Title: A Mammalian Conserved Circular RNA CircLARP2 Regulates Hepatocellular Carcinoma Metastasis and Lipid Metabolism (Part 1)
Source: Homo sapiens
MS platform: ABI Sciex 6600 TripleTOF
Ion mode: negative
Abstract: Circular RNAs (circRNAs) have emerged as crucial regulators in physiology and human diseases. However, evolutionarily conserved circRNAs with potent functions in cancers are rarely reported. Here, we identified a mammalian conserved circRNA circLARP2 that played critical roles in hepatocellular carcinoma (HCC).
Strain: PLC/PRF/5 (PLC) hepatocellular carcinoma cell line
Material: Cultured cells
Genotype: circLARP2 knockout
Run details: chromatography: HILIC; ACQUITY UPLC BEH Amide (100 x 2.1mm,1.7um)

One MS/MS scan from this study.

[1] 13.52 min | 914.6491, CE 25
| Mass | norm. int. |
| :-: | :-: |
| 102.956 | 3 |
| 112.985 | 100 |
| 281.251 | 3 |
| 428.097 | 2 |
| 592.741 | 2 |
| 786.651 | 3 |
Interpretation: Ion formula probably C48H94NNaO11P-. This ion alone may not settle the call.
